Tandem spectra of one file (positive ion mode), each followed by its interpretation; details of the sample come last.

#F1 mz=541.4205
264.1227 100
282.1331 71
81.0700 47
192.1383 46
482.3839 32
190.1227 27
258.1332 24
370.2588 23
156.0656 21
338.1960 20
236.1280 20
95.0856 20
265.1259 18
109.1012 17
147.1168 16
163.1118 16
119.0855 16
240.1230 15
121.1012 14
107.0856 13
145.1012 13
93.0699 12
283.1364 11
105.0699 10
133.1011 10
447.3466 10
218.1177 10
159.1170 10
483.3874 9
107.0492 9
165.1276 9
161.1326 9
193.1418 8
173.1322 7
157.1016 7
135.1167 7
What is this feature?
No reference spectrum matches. Tentative formulas, best first: C30H57N2O6+ 0.50. The first would be C30H53NO6 as [M+NH4]+. If C30H57N2O6+: main product ions: 482.3839 C28H52NO5+, 447.3466 C28H47O4+, 370.2588 C20H36NO5+, 282.1331 C14H20NO5+, 264.1227 C14H18NO4+, 258.1332 C12H20NO5+, 240.1230 C12H18NO4+, 236.1280 C13H18NO3+, 218.1177 C13H16NO2+, 192.1383 C12H18NO+, 190.1227 C12H16NO+, 173.1322 C13H17+, 165.1276 C11H17O+, 163.1118 C11H15O+, 161.1326 C12H17+, 159.1170 C12H15+, 157.1016 C12H13+, 156.0656 C7H10NO3+, 147.1168 C11H15+, 145.1012 C11H13+, 135.1167 C10H15+, 133.1011 C10H13+, 121.1012 C9H13+, 119.0855 C9H11+, 109.1012 C8H13+, 107.0856 C8H11+, 107.0492 C7H7O+, 105.0699 C8H9+, 95.0856 C7H11+, 93.0699 C7H9+, 81.0700 C6H9+. RT = 5.8 min

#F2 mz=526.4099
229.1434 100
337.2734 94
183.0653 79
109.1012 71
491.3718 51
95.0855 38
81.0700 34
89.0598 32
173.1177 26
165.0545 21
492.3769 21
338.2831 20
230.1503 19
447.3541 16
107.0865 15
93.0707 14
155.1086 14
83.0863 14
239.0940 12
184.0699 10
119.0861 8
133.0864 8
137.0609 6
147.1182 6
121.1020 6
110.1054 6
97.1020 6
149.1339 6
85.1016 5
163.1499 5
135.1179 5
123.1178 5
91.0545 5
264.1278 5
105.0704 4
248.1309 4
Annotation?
Tentative composition C30H56NO6+. RT = 5.8 min.
Peaks:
- 491.3718 = C30H51O5+
- 337.2734 = C21H37O3+
- 229.1434 = C12H21O4+
- 183.0653 = C9H11O4+
- 173.1177 = C9H17O3+
- 165.0545 = C9H9O3+
- 135.1179 = C10H15+
- 123.1178 = C9H15+
- 121.1020 = C9H13+
- 119.0861 = C9H11+
- 109.1012 = C8H13+
- 107.0865 = C8H11+
- 105.0704 = C8H9+
- 97.1020 = C7H13+
- 95.0855 = C7H11+
- 93.0707 = C7H9+
- 91.0545 = C7H7+
- 85.1016 = C6H13+
- 83.0863 = C6H11+
- 81.0700 = C6H9+

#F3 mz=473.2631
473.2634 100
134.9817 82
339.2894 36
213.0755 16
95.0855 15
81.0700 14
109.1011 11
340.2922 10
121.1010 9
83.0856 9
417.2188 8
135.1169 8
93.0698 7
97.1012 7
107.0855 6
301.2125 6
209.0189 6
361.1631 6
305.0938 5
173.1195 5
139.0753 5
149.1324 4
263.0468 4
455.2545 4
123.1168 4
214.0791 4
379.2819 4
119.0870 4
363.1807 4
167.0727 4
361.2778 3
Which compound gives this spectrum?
Tentatively CCCCCCCCC=CCCCCCCCC(=O)OCC(O)COP(=O)(O)OC or a related isomer (C22H43O7P, [M+Na]+). Class: Glycerophospholipids. RT = 5.8 min.
Peaks:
- 473.2634 = C22H43NaO7P+ precursor
- 455.2545 = C22H41NaO6P+
- 379.2819 = C21H40NaO4+
- 209.0189 = C4H11NaO6P+
- 149.1324 = C11H17+
- 139.0753 = C8H11O2+
- 135.1169 = C10H15+
- 134.9817 = CH5NaO4P+
- 123.1168 = C9H15+
- 121.1010 = C9H13+
- 109.1011 = C8H13+
- 107.0855 = C8H11+
- 97.1012 = C7H13+
- 95.0855 = C7H11+
- 93.0698 = C7H9+
- 83.0856 = C6H11+
- 81.0700 = C6H9+
Chance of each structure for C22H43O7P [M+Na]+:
- 36% CCCCCCCCC=CCCCCCCCC(=O)OCC(O)COP(=O)(O)OC
- 16% CCCCCCCCC=CCCCCCCCC(=O)OC(CO)COP(=O)(O)OC
- 48% something else

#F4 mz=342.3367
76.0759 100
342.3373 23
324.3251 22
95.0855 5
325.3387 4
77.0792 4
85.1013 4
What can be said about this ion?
Tentatively N-(2-hydroxypropyl)octadecanamide, CCCCCCCCCCCCCCCCCC(=O)NCC(C)O or a related isomer (C21H43NO2, [M+H]+). Class: Fatty Acyls. RT = 5.8 min.
Peaks:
- 342.3373 = C21H44NO2+ precursor
- 324.3251 = C21H42NO+
- 95.0855 = C7H11+
- 85.1013 = C6H13+
- 76.0759 = C3H10NO+
Chance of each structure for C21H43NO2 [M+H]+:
- 58% N-(2-hydroxypropyl)octadecanamide, CCCCCCCCCCCCCCCCCC(=O)NCC(C)O
- 42% something else

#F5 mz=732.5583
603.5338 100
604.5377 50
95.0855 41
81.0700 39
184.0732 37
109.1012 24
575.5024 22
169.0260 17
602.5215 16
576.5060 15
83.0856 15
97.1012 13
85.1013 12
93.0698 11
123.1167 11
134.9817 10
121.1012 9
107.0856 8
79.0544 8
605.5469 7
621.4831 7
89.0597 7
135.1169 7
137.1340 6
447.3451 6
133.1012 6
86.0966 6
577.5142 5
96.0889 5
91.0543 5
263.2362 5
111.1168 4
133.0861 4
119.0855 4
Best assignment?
A weak lead: PE 35:1, C40H78NO8P, [M+H]+. A better scan would help confirm this. RT = 5.8 min.
Peaks:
- 621.4831 = C34H70O7P+
- 605.5469 = C39H73O4+
- 603.5338 = C39H71O4+
- 575.5024 = C37H67O4+
- 263.2362 = C18H31O+
- 184.0732 = C5H15NO4P+
- 169.0260 = C4H10O5P+
- 135.1169 = C10H15+
- 133.1012 = C10H13+
- 123.1167 = C9H15+
- 121.1012 = C9H13+
- 119.0855 = C9H11+
- 111.1168 = C8H15+
- 109.1012 = C8H13+
- 107.0856 = C8H11+
- 97.1012 = C7H13+
- 95.0855 = C7H11+
- 93.0698 = C7H9+
- 91.0543 = C7H7+
- 86.0966 = C5H12N+
- 85.1013 = C6H13+
- 83.0856 = C6H11+
- 81.0700 = C6H9+
- 79.0544 = C6H7+

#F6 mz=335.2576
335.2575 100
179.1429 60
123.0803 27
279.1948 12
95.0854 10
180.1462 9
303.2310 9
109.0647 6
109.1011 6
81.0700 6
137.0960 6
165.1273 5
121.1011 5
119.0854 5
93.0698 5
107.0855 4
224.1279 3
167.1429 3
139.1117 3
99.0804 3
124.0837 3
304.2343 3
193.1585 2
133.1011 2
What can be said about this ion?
Composition C21H35O3+; not identified further. A better scan would help confirm this. RT = 5.8 min.
Peaks:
- 335.2575 = C21H35O3+ precursor
- 303.2310 = C20H31O2+
- 279.1948 = C17H27O3+
- 193.1585 = C13H21O+
- 179.1429 = C12H19O+
- 167.1429 = C11H19O+
- 165.1273 = C11H17O+
- 139.1117 = C9H15O+
- 137.0960 = C9H13O+
- 133.1011 = C10H13+
- 123.0803 = C8H11O+
- 121.1011 = C9H13+
- 119.0854 = C9H11+
- 109.1011 = C8H13+
- 109.0647 = C7H9O+
- 107.0855 = C8H11+
- 99.0804 = C6H11O+
- 95.0854 = C7H11+
- 93.0698 = C7H9+
- 81.0700 = C6H9+

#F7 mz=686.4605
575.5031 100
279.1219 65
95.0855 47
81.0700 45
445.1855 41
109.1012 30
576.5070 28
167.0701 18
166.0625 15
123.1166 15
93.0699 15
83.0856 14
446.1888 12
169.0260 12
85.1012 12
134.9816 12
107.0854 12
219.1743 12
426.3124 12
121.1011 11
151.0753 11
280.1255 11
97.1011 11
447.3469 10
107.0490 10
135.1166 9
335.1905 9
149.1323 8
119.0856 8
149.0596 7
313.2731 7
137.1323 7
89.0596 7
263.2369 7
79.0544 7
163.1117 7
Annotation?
Likely formula C40H60O8 ([M+NH4]+, ion C40H64NO8+). Class: Benzene and substituted derivatives. A better scan would help confirm this. RT = 5.8 min.
Peaks:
- 447.3469 = C28H47O4+
- 445.1855 = C24H29O8+
- 426.3124 = C28H42O3+•
- 313.2731 = C19H37O3+
- 279.1219 = C15H19O5+
- 263.2369 = C18H31O+
- 219.1743 = C15H23O+
- 167.0701 = C9H11O3+
- 166.0625 = C9H10O3+•
- 163.1117 = C11H15O+
- 151.0753 = C9H11O2+
- 149.1323 = C11H17+
- 149.0596 = C9H9O2+
- 137.1323 = C10H17+
- 135.1166 = C10H15+
- 123.1166 = C9H15+
- 121.1011 = C9H13+
- 119.0856 = C9H11+
- 109.1012 = C8H13+
- 107.0854 = C8H11+
- 107.0490 = C7H7O+
- 97.1011 = C7H13+
- 95.0855 = C7H11+
- 93.0699 = C7H9+
- 85.1012 = C6H13+
- 83.0856 = C6H11+
- 81.0700 = C6H9+
- 79.0544 = C6H7+
Chance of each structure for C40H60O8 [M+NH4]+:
- 15% CC(C)(C)c1cc(CCC(=O)OCC2(COC(=O)CCc3cc(C(C)(C)C)c(O)c(C(C)(C)C)c3)COCOC2)cc(C(C)(C)C)c1O (in silico)
- 4% CC(COC=O)(COC(=O)CCc1cc(C(C)(C)C)c(O)c(C(C)(C)C)c1)COC(=O)CCc1cc(C(C)(C)C)c(O)c(C(C)(C)C)c1
- 81% something else

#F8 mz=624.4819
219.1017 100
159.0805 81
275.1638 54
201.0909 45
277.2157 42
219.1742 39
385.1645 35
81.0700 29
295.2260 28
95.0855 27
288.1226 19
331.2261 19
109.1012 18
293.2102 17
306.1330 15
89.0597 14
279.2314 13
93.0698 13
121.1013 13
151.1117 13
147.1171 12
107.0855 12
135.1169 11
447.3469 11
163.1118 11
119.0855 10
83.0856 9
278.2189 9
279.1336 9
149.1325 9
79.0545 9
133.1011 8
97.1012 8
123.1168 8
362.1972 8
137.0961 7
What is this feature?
Tentative composition C36H66NO7+. This ion alone may not settle the call. RT = 5.8 min.
Peaks:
- 447.3469 = C28H47O4+
- 331.2261 = C21H31O3+
- 306.1330 = C16H20NO5+
- 295.2260 = C18H31O3+
- 293.2102 = C18H29O3+
- 288.1226 = C16H18NO4+
- 279.2314 = C18H31O2+
- 277.2157 = C18H29O2+
- 275.1638 = C17H23O3+
- 219.1742 = C15H23O+
- 219.1017 = C13H15O3+
- 201.0909 = C13H13O2+
- 163.1118 = C11H15O+
- 159.0805 = C11H11O+
- 151.1117 = C10H15O+
- 149.1325 = C11H17+
- 147.1171 = C11H15+
- 137.0961 = C9H13O+
- 135.1169 = C10H15+
- 133.1011 = C10H13+
- 123.1168 = C9H15+
- 121.1013 = C9H13+
- 119.0855 = C9H11+
- 109.1012 = C8H13+
- 107.0855 = C8H11+
- 97.1012 = C7H13+
- 95.0855 = C7H11+
- 93.0698 = C7H9+
- 83.0856 = C6H11+
- 81.0700 = C6H9+
- 79.0545 = C6H7+

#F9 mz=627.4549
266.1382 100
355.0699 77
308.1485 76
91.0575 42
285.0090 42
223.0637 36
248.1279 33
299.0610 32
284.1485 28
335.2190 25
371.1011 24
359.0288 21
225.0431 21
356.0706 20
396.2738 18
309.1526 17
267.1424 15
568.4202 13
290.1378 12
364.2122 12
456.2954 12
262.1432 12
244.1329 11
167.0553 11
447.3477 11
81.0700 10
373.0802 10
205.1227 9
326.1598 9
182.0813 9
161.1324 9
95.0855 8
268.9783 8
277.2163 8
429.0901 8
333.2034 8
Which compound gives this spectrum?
Likely siloxane background ion. RT = 5.8 min

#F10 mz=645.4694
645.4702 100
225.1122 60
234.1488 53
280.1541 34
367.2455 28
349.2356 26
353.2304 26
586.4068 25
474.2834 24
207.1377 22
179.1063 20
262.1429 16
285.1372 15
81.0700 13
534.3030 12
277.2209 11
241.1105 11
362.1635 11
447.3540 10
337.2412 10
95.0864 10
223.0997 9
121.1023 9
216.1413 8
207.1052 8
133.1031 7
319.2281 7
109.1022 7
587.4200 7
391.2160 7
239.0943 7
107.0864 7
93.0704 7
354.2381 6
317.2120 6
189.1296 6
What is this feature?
Likely formula C37H66O7 ([M+Na]+, ion C37H66NaO7+). A better scan would help confirm this. RT = 5.9 min.
Peaks:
- 645.4702 = C37H66NaO7+ precursor
- 319.2281 = C20H31O3+
- 317.2120 = C20H29O3+
- 225.1122 = C12H17O4+
- 207.1377 = C13H19O2+
- 179.1063 = C11H15O2+
- 121.1023 = C9H13+
- 109.1022 = C8H13+
- 107.0864 = C8H11+
- 95.0864 = C7H11+
- 93.0704 = C7H9+
- 81.0700 = C6H9+

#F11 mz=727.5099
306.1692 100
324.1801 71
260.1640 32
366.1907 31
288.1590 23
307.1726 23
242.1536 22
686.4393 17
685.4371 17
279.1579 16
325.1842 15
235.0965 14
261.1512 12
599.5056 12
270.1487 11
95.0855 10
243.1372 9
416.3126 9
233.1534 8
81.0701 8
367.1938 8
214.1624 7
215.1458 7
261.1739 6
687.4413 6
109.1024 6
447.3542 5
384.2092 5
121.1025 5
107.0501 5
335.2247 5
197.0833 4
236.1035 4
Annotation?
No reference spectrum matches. Formula: undetermined. Low-mass fragments fit 109.1024 C8H13+, 95.0855 C7H11+, 81.0701 C6H9+. RT = 5.9 min

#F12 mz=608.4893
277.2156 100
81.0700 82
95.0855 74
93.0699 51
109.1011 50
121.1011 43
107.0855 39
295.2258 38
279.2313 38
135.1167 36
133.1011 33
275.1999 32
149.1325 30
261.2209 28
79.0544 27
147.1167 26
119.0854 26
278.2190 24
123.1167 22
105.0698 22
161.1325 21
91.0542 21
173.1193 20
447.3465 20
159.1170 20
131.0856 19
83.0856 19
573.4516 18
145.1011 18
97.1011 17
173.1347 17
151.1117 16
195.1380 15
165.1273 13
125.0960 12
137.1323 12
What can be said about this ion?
Tentative composition C36H66NO6+. RT = 5.8 min.
Peaks:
- 573.4516 = C36H61O5+
- 447.3465 = C28H47O4+
- 295.2258 = C18H31O3+
- 279.2313 = C18H31O2+
- 277.2156 = C18H29O2+
- 275.1999 = C18H27O2+
- 261.2209 = C18H29O+
- 195.1380 = C12H19O2+
- 173.1193 = C12H15N+•
- 165.1273 = C11H17O+
- 161.1325 = C12H17+
- 159.1170 = C12H15+
- 151.1117 = C10H15O+
- 149.1325 = C11H17+
- 147.1167 = C11H15+
- 145.1011 = C11H13+
- 137.1323 = C10H17+
- 135.1167 = C10H15+
- 133.1011 = C10H13+
- 131.0856 = C10H11+
- 125.0960 = C8H13O+
- 123.1167 = C9H15+
- 121.1011 = C9H13+
- 119.0854 = C9H11+
- 109.1011 = C8H13+
- 107.0855 = C8H11+
- 105.0698 = C8H9+
- 97.1011 = C7H13+
- 95.0855 = C7H11+
- 93.0699 = C7H9+
- 91.0542 = C7H7+
- 83.0856 = C6H11+
- 81.0700 = C6H9+
- 79.0544 = C6H7+

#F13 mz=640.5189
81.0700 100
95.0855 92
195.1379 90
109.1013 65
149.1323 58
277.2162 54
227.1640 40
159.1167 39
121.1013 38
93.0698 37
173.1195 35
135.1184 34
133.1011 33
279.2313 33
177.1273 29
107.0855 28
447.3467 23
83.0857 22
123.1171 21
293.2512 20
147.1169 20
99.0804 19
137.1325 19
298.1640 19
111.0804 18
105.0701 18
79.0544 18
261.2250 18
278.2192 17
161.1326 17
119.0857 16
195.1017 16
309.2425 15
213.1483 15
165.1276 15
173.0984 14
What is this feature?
Tentative composition C37H70NO7+. This ion alone may not settle the call. RT = 5.8 min.
Peaks:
- 309.2425 = C19H33O3+
- 298.1640 = C15H24NO5+
- 279.2313 = C18H31O2+
- 277.2162 = C18H29O2+
- 227.1640 = C13H23O3+
- 213.1483 = C12H21O3+
- 195.1379 = C12H19O2+
- 195.1017 = C11H15O3+
- 177.1273 = C12H17O+
- 173.1195 = C12H15N+•
- 165.1276 = C11H17O+
- 161.1326 = C12H17+
- 159.1167 = C12H15+
- 149.1323 = C11H17+
- 147.1169 = C11H15+
- 137.1325 = C10H17+
- 133.1011 = C10H13+
- 123.1171 = C9H15+
- 121.1013 = C9H13+
- 119.0857 = C9H11+
- 111.0804 = C7H11O+
- 109.1013 = C8H13+
- 107.0855 = C8H11+
- 105.0701 = C8H9+
- 99.0804 = C6H11O+
- 95.0855 = C7H11+
- 93.0698 = C7H9+
- 83.0857 = C6H11+
- 81.0700 = C6H9+
- 79.0544 = C6H7+

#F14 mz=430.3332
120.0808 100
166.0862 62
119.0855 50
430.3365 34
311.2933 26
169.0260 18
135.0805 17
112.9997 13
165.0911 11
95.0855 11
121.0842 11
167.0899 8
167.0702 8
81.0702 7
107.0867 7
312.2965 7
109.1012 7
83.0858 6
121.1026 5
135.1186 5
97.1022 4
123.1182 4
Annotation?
A weak lead: FA 18:1 amide of phenylalanine, C27H43NO3, [M+H]+. RT = 5.8 min.
Peaks:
- 430.3365 = C27H44NO3+ precursor
- 311.2933 = C20H39O2+
- 167.0702 = C9H11O3+
- 166.0862 = C9H12NO2+
- 165.0911 = C10H13O2+
- 135.0805 = C9H11O+
- 120.0808 = C8H10N+
- 119.0855 = C9H11+
- 109.1012 = C8H13+
- 107.0867 = C8H11+
- 97.1022 = C7H13+
- 95.0855 = C7H11+
- 83.0858 = C6H11+
- 81.0702 = C6H9+

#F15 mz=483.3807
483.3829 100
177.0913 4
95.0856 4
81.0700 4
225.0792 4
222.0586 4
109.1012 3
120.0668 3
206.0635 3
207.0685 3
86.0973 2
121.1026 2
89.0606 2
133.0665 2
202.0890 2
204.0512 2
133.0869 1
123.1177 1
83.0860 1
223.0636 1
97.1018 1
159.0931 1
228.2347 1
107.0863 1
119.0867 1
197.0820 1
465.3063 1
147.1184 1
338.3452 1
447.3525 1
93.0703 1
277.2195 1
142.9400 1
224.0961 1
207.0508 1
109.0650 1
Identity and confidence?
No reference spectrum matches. Formula: undetermined. Low-mass fragments fit 123.1177 C9H15+, 119.0867 C9H11+, 109.1012 C8H13+, 107.0863 C8H11+, 97.1018 C7H13+, 95.0856 C7H11+, 93.0703 C7H9+, 89.0606 C4H9O2+, 86.0973 C5H12N+, 83.0860 C6H11+, 81.0700 C6H9+. RT = 5.8 min

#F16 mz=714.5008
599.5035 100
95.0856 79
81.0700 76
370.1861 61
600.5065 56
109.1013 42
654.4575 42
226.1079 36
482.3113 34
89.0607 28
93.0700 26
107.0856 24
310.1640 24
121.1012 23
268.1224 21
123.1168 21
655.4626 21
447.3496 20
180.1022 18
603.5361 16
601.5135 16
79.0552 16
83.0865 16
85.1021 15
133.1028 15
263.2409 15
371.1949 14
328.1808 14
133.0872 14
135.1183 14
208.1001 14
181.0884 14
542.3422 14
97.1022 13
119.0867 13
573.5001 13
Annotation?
Tentative composition C39H73NO8P+. A better scan would help confirm this. RT = 5.8 min.
Peaks:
- 654.4575 = C37H67O7P+•
- 573.5001 = C34H70O4P+
- 447.3496 = C28H47O4+
- 310.1640 = C16H24NO5+
- 268.1224 = C14H21O3P+•
- 226.1079 = C11H16NO4+
- 181.0884 = C13H11N+•
- 180.1022 = C10H14NO2+
- 123.1168 = C9H15+
- 121.1012 = C9H13+
- 119.0867 = C9H11+
- 109.1013 = C8H13+
- 107.0856 = C8H11+
- 97.1022 = C7H13+
- 95.0856 = C7H11+
- 93.0700 = C7H9+
- 85.1021 = C6H13+
- 83.0865 = C6H11+
- 81.0700 = C6H9+
- 79.0552 = C6H7+

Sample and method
Species: Zea mays with Bacillus subtilis
Mass spectrometer: Q-Exactive
Preparation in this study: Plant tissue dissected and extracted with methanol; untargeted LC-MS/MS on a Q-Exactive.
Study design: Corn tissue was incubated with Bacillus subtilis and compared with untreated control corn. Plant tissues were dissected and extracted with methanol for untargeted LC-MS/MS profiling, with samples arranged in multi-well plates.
This injection: material: corn plant tissue; treatment: Bacillus subtilis inoculation; extract: methanol
Data set: Corn-Bacillus Interaction V
